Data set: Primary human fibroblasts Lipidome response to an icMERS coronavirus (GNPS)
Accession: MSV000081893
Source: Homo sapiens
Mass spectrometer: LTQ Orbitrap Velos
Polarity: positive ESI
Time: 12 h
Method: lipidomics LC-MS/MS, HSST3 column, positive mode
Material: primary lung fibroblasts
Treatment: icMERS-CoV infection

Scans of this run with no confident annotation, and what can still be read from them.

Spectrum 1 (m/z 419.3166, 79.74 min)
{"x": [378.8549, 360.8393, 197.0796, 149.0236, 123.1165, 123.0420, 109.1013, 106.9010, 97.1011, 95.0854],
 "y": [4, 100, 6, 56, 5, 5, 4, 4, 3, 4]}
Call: Ion C26H43O4+, likely [M+H]+ of C26H42O4; structure open. Some main peaks are unassigned, so the spectrum may be mixed.

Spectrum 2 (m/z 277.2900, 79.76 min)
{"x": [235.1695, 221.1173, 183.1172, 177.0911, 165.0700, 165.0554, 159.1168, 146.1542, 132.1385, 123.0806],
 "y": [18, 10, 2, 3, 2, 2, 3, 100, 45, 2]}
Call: No confident match or formula.

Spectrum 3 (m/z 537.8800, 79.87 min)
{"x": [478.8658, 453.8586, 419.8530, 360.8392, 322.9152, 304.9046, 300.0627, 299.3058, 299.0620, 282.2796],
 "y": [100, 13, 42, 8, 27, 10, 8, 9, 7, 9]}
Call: Reads as inorganic or metal-containing ion.

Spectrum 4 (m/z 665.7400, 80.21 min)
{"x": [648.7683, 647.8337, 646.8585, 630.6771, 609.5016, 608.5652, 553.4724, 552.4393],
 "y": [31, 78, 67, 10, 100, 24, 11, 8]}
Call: Reads as inorganic or metal-containing ion.

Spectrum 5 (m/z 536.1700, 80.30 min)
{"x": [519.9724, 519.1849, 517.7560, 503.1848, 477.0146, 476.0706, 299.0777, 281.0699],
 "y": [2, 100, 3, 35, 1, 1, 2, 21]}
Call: Reads as siloxane background ion. This scan alone may not settle the call.

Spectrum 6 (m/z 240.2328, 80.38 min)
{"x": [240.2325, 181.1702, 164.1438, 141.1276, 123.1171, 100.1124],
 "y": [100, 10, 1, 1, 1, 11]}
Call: Best ion formula, uncertain: C15H30NO+.
Peak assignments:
  100.1124: C6H14N+
  123.1171: C9H15+
  141.1276: C9H17O+
  240.2325: precursor

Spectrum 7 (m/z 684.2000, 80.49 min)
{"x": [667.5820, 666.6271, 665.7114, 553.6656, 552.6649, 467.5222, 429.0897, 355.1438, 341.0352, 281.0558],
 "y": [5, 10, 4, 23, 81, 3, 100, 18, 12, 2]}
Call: Reads as siloxane background ion. This scan alone may not settle the call.

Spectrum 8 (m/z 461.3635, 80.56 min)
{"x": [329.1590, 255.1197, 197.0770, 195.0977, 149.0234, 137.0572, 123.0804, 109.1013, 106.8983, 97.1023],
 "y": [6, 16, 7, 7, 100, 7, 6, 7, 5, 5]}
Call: Ion C29H49O4+, likely [M+H]+ of C29H48O4; structure open. Class: Benzene and substituted derivatives. This scan alone may not settle the call.
Structure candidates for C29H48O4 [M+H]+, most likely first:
  1-O-decyl 2-O-undecyl benzene-1,2-dicarboxylate, CCCCCCCCCCCOC(=O)c1ccccc1C(=O)OCCCCCCCCCC, p=17%
  2-henicosoxycarbonylbenzoic acid, CCCCCCCCCCCCCCCCCCCCCOC(=O)c1ccccc1C(=O)O, p=13%
  none of these, p=70%
Peak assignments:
  97.1023: C7H13+
  109.1013: C8H13+
  123.0804: C8H11O+
  149.0234: C8H5O3+

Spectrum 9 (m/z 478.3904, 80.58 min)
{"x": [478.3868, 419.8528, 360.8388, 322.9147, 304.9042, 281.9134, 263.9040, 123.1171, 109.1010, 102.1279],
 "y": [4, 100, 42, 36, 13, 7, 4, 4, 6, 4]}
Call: Best ion formula, uncertain: C29H52NO4+. This scan alone may not settle the call. Some main peaks are unassigned, so the spectrum may be mixed.

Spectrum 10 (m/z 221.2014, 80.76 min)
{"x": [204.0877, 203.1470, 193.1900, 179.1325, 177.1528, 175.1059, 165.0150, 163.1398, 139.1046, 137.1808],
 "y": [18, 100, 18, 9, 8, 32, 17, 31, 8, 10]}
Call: No confident match or formula.

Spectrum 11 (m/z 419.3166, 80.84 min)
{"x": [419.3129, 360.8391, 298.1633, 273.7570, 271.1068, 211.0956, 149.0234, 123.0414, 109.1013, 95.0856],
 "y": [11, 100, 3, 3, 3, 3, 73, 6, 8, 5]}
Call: Best ion formula, uncertain: C26H43O4+. This scan alone may not settle the call.

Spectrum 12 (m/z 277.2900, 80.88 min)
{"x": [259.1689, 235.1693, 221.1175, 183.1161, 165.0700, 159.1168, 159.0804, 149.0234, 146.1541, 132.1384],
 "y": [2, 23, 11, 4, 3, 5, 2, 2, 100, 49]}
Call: Unassigned.

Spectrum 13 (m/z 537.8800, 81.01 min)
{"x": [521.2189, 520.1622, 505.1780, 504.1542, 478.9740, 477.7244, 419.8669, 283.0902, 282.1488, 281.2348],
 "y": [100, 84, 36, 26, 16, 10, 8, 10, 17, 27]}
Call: Reads as inorganic or metal-containing ion. This scan alone may not settle the call.

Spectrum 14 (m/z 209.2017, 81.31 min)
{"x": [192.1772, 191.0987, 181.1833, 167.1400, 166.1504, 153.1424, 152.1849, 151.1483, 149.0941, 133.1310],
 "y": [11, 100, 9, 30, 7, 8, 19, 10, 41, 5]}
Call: Ion formula C13H25N2+; adduct and structure open. This scan alone may not settle the call. Some main peaks are unassigned, so the spectrum may be mixed.

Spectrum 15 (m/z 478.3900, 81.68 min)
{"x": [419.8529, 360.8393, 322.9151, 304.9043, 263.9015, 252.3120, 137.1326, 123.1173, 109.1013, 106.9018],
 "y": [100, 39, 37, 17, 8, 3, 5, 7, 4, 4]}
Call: Best ion formula, uncertain: C29H52NO4+. This scan alone may not settle the call. Some main peaks are unassigned, so the spectrum may be mixed.
